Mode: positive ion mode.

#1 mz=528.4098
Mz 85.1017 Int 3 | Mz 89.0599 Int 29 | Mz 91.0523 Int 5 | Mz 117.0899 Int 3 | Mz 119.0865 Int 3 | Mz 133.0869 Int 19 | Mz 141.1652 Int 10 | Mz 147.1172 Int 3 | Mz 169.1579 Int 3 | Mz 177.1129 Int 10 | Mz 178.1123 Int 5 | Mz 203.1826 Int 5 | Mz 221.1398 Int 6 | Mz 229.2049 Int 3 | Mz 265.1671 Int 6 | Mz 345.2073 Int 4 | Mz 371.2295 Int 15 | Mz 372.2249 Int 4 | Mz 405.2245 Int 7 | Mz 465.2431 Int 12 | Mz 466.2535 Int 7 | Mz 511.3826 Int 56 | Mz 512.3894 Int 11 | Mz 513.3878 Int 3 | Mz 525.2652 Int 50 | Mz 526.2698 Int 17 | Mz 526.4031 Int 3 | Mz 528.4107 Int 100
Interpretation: Best ion formula, uncertain: C26H58NO9+. This scan alone may not settle the call. RT = 354 s

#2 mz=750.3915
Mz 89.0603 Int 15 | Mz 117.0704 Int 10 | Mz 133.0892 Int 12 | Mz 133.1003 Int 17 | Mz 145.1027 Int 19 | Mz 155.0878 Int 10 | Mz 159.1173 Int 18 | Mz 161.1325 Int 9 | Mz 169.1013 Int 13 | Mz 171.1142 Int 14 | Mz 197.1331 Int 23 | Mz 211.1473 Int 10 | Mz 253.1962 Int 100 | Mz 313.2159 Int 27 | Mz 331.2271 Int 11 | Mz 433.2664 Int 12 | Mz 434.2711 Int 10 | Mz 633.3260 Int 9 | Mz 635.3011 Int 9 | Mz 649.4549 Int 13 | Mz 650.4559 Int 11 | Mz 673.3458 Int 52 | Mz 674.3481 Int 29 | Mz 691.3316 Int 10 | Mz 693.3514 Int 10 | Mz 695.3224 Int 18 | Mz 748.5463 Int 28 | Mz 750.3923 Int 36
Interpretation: Best ion formula, uncertain: C35H60NO16+. RT = 355 s.
Assigned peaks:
750.3923: C35H60NO16+ (precursor)
674.3481: C33H54O14+•
673.3458: C33H53O14+ loss of C2H7NO2
635.3011: C33H47O12+
633.3260: C34H49O11+
331.2271: C21H31O3+
313.2159: C21H29O2+
253.1962: C19H25+
211.1473: C16H19+
197.1331: C15H17+
169.1013: C13H13+
161.1325: C12H17+
159.1173: C12H15+
117.0704: C9H9+
89.0603: C4H9O2+

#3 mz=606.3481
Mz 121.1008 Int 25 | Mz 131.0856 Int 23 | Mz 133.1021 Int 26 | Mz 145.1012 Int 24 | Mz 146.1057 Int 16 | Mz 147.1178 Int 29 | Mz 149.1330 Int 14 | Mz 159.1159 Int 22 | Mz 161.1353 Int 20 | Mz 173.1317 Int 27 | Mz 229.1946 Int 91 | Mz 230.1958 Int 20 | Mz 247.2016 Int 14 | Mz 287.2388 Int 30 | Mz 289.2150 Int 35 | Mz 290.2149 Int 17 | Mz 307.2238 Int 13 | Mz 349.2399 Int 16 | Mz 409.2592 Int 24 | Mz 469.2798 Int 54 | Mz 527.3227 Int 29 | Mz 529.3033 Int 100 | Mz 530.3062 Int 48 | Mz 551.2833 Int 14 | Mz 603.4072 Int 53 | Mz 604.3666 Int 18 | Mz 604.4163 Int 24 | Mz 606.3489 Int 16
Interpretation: Best ion formula, uncertain: C29H52NO12+. This scan alone may not settle the call. RT = 356 s

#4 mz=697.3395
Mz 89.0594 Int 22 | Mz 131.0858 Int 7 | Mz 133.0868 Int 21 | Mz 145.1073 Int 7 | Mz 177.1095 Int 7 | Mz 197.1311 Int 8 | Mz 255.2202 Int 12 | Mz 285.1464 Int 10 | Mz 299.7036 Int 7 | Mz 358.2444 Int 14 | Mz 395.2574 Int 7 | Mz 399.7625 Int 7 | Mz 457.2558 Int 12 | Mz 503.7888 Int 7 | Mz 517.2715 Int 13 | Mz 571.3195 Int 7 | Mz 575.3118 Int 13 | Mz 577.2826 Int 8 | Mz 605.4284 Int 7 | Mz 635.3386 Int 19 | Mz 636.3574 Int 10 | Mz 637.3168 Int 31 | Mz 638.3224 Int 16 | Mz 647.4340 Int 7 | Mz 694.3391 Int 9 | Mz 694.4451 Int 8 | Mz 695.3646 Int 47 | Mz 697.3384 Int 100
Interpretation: Best ion formula, uncertain: C33H54NaO14+. This scan alone may not settle the call. RT = 357 s

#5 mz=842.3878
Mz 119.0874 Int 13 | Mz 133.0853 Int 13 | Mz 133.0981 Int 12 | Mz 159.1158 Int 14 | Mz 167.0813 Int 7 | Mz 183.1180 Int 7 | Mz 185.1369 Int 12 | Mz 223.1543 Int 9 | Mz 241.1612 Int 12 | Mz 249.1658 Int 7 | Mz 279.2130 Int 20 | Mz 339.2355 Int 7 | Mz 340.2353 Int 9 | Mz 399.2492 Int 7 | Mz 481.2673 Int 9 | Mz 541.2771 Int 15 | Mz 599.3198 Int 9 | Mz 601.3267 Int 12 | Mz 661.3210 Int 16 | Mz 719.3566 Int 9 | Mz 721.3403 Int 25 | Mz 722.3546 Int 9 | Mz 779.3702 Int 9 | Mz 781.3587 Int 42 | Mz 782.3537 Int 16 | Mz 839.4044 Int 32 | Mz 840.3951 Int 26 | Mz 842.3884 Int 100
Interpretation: Best ion formula, uncertain: C41H54N8NaO10+. What was isolated is the M+1 isotope of that ion. RT = 360 s

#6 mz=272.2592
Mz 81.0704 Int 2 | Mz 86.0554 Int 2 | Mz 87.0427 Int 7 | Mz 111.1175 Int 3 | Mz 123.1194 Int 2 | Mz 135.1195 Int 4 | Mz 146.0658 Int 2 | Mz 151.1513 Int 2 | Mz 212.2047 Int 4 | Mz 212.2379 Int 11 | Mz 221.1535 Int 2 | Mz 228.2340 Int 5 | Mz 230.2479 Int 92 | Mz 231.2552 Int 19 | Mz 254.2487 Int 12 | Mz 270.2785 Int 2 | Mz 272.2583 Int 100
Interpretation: Likely formula C16H33NO2 ([M+H]+, ion C16H34NO2+). This scan alone may not settle the call. RT = 360 s.
Candidates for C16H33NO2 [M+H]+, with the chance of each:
CC(=O)NCCCCCCCCCCCCCCO (in silico), p=0.06
CCCCCCCCCCCCC(CO)NC(C)=O (in silico), p=0.04
other, p=0.90
Assigned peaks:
272.2583: C16H34NO2+ (precursor)
254.2487: C16H32NO+ loss of H2O
230.2479: C14H32NO+ loss of C2H2O
212.2379: C14H30N+ loss of C2H4O2

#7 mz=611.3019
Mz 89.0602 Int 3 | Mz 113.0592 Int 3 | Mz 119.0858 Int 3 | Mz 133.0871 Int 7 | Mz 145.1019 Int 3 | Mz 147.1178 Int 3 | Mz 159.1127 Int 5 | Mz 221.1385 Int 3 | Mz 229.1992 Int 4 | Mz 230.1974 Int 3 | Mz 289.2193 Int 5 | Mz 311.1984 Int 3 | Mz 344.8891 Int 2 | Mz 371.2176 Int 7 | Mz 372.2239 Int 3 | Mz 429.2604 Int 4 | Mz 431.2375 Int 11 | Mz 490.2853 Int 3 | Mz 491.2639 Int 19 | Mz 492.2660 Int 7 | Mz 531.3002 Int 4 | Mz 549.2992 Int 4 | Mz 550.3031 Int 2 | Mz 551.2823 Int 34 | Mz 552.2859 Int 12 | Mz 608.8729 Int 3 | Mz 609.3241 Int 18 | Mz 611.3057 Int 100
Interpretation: Likely formula C29H48O12 ([M+Na]+, ion C29H48NaO12+). This scan alone may not settle the call. RT = 360 s.
Assigned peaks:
611.3057: C29H48NaO12+ (precursor)
551.2823: C27H44NaO10+ loss of C2H4O2
549.2992: C28H46NaO9+ loss of CH2O3
491.2639: C27H39O8+
431.2375: C23H36NaO6+
371.2176: C21H32NaO4+
221.1385: C10H21O5+
119.0858: C9H11+
113.0592: C6H9O2+
89.0602: C4H9O2+

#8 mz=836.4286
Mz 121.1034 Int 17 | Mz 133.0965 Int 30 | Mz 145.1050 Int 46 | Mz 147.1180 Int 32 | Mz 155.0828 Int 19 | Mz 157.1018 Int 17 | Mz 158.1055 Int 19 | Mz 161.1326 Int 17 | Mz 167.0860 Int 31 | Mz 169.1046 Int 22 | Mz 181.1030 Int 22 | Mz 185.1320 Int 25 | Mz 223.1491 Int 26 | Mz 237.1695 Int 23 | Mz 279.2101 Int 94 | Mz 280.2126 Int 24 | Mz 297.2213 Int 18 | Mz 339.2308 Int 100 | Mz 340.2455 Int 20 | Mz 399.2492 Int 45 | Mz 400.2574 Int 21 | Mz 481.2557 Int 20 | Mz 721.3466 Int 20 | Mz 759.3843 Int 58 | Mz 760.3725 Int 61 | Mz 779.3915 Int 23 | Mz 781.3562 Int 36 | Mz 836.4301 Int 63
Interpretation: Best ion formula, uncertain: C39H66NO18+. Another ion of the same compound would help confirm this. RT = 361 s.
Assigned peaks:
836.4301: C39H66NO18+ (precursor)
779.3915: C36H61NO17+•
760.3725: C36H58NO16+ loss of C3H8O2
759.3843: C33H61NO18+•
721.3466: C33H55NO16+•
400.2574: C25H36O4+•
340.2455: C19H34NO4+
339.2308: C23H31O2+
297.2213: C21H29O+
279.2101: C21H27+
237.1695: C11H25O5+
223.1491: C17H19+
185.1320: C14H17+
167.0860: C13H11+
161.1326: C12H17+
157.1018: C12H13+

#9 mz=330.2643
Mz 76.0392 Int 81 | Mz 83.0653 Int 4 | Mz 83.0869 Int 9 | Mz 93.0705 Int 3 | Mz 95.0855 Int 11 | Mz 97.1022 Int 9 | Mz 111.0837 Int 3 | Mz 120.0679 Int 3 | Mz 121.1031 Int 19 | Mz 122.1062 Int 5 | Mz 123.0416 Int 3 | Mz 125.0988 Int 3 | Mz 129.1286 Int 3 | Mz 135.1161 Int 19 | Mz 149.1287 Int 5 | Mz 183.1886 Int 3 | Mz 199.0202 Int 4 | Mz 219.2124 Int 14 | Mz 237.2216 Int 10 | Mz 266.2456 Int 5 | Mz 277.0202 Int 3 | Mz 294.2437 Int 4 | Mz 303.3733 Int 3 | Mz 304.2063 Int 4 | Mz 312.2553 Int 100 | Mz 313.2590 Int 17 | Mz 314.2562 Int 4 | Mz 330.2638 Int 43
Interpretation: Ion formula C18H36NO4+; adduct and structure open. This scan alone may not settle the call. RT = 361 s

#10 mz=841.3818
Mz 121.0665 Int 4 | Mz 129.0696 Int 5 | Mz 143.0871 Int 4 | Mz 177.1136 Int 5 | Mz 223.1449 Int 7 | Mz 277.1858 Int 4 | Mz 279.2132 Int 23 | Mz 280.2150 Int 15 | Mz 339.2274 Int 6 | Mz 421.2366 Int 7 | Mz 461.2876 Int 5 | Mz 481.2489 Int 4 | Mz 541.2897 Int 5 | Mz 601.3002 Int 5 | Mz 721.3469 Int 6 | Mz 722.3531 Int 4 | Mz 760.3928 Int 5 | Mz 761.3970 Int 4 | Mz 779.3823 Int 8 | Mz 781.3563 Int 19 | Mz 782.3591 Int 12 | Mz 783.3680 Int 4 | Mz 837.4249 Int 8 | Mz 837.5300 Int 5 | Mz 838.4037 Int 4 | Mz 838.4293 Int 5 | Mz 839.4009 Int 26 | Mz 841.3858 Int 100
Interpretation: Best ion formula, uncertain: C41H54N8NaO10+. This scan alone may not settle the call. RT = 361 s.
Assigned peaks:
841.3858: C41H54N8NaO10+ (precursor)
783.3680: C40H52N6NaO9+ loss of CH2N2O
782.3591: C40H51N6NaO9+•
781.3563: C40H50N6NaO9+ loss of CH4N2O
779.3823: C40H52N8NaO7+ loss of CH2O3
129.0696: C10H9+

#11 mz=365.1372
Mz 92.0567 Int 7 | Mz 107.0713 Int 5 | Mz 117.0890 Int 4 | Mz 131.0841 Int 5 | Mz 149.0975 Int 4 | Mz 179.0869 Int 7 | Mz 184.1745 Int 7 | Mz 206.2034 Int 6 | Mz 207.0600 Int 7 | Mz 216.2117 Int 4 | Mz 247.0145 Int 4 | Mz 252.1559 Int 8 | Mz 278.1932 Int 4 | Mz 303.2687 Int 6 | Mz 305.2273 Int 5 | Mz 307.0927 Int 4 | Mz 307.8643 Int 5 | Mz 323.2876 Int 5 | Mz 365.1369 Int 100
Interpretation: Best ion formula, uncertain: C20H22NaO5+. Another ion of the same compound would help confirm this. RT = 363 s

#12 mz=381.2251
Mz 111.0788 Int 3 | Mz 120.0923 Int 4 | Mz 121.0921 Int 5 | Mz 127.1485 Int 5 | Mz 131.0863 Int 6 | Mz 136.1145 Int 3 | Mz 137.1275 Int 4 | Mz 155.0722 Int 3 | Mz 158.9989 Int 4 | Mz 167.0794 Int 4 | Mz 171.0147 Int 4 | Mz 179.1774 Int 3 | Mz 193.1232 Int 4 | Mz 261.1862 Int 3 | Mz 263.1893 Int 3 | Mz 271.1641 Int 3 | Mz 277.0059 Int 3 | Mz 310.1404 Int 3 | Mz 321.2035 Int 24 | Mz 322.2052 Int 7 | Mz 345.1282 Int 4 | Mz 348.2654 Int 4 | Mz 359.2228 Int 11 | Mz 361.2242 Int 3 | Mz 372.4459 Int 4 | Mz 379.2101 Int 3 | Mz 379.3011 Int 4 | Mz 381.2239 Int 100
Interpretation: Best ion formula, uncertain: C19H34NaO6+. This scan alone may not settle the call. RT = 364 s

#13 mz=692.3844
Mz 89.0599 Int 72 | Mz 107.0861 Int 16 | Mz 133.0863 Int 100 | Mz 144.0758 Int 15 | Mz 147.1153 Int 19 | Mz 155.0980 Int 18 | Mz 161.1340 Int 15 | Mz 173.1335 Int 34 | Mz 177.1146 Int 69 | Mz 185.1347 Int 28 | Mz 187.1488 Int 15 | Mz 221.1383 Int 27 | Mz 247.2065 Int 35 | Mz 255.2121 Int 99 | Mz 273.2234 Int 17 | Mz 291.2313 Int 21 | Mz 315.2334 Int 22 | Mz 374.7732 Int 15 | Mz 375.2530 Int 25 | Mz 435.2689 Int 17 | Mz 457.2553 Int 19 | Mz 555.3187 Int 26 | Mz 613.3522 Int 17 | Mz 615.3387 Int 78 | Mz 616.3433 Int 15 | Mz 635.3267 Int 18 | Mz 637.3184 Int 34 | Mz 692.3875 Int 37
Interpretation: Best ion formula, uncertain: C33H58NO14+. RT = 365 s.
Assigned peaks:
692.3875: C33H58NO14+ (precursor)
635.3267: C30H51O14+ loss of C3H7N
615.3387: C31H51O12+ loss of C2H7NO2
375.2530: C23H35O4+
291.2313: C19H31O2+
247.2065: C17H27O+
221.1383: C10H21O5+
187.1488: C14H19+
177.1146: C11H15NO+•
107.0861: C8H11+
89.0599: C4H9O2+

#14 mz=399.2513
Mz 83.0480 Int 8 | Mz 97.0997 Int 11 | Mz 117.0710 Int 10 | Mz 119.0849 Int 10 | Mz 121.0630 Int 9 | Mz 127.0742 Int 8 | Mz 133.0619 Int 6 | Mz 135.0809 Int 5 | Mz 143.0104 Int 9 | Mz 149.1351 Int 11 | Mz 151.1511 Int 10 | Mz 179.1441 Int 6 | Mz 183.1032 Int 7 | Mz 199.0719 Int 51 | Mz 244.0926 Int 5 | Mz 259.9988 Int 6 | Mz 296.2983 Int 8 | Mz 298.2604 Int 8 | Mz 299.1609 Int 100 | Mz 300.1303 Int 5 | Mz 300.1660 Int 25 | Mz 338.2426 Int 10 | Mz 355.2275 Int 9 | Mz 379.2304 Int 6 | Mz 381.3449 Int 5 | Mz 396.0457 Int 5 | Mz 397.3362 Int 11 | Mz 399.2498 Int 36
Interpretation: [M+H]+ of C18H39O7P; a weak lead is Tri(butoxyethyl)phosphate, CCCCOCCOP(=O)(OCCOCCCC)OCCOCCCC or something close to it. Likely class: Organic phosphoric acids and derivatives. This scan alone may not settle the call. RT = 365 s.
Candidates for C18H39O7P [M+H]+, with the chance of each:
Tri(butoxyethyl)phosphate, CCCCOCCOP(=O)(OCCOCCCC)OCCOCCCC, p=0.50
tris[1-(2-methylpropoxy)ethyl] phosphate, CC(C)COC(C)OP(=O)(OC(C)OCC(C)C)OC(C)OCC(C)C, p=0.09
tris(1-propoxypropyl) phosphate, CCCOC(CC)OP(=O)(OC(CC)OCCC)OC(CC)OCCC, p=0.05
other, p=0.36
Assigned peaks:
399.2498: C18H40O7P+ (precursor)
299.1609: C12H28O6P+
199.0719: C6H16O5P+
143.0104: C2H8O5P+
135.0809: C9H11O+
127.0742: C7H11O2+
119.0849: C9H11+
83.0480: C5H7O+

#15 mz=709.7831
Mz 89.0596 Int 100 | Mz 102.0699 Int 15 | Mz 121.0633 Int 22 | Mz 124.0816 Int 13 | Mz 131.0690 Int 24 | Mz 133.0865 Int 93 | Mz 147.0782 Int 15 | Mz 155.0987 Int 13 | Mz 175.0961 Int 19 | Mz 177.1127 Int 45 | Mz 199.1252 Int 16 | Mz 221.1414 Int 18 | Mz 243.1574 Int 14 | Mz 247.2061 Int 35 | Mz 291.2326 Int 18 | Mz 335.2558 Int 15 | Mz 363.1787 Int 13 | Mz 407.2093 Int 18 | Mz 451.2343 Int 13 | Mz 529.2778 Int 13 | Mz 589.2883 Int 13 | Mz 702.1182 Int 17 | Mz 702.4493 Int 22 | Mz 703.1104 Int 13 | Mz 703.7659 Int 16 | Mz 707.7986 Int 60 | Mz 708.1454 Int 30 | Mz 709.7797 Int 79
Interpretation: Small ions: 89.0596 C4H9O2+. No formula scored well. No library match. RT = 365 s

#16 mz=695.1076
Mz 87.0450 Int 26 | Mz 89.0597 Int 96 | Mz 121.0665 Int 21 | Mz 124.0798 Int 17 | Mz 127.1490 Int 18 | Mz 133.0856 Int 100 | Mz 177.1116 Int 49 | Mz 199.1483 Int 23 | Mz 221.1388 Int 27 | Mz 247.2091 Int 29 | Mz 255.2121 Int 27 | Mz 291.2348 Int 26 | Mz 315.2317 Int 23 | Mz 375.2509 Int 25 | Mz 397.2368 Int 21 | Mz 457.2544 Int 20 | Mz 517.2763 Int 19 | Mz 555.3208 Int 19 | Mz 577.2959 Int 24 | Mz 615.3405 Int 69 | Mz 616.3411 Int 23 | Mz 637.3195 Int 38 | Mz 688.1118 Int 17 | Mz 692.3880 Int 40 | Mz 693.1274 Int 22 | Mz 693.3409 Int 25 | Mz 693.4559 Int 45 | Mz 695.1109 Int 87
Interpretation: Small ions: 89.0597 C4H9O2+. No formula scored well. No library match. RT = 365 s

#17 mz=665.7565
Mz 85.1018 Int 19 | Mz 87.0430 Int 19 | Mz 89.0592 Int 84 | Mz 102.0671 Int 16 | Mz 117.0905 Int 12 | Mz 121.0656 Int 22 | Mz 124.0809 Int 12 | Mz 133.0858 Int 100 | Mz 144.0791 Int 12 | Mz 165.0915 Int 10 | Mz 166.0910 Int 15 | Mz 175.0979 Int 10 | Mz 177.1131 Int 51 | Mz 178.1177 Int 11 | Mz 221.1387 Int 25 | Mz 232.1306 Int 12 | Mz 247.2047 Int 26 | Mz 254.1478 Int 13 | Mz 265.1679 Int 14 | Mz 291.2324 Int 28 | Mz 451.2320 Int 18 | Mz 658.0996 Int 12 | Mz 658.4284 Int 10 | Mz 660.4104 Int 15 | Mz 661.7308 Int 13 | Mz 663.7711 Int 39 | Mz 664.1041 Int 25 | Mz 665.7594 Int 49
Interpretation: Small ions: 165.0915 C10H13O2+, 89.0592 C4H9O2+, 87.0430 C4H7O2+, 85.1018 C6H13+. No formula scored well. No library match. RT = 366 s

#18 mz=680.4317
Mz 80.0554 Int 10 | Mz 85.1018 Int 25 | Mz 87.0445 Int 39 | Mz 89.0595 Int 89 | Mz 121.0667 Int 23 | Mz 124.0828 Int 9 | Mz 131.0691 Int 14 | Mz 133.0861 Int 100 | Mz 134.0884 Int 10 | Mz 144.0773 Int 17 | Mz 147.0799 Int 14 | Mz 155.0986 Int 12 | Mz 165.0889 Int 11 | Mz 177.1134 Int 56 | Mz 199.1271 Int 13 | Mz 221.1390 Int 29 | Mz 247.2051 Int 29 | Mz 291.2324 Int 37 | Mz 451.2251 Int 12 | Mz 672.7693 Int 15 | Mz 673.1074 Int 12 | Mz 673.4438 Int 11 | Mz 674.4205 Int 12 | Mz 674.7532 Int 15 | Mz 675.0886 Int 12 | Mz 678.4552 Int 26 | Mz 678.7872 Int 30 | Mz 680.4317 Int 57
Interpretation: Small ions: 89.0595 C4H9O2+, 87.0445 C4H7O2+, 85.1018 C6H13+. No formula scored well. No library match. RT = 366 s

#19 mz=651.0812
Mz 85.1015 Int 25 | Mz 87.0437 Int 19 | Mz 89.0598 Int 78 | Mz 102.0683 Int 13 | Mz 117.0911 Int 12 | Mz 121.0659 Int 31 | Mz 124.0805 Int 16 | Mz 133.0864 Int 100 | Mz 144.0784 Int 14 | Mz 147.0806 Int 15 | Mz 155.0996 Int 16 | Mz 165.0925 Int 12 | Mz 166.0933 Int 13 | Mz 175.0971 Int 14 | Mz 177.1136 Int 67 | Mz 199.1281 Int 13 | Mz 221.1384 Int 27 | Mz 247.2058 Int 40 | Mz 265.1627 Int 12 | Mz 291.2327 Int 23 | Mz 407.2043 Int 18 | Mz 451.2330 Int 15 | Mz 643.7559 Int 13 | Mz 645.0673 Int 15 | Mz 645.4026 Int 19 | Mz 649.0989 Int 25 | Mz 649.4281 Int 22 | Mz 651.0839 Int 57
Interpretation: Small ions: 117.0911 C6H13O2+, 89.0598 C4H9O2+, 87.0437 C4H7O2+, 85.1015 C6H13+. No formula scored well. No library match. RT = 367 s

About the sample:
Species: Homo sapiens
Acquired on: maXis
Study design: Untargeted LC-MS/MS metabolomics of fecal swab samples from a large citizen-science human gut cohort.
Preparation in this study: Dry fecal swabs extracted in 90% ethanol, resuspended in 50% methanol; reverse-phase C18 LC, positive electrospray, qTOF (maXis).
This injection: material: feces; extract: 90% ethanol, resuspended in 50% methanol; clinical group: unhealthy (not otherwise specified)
Title: AmericanGut3K dataset
Keywords: Fecal
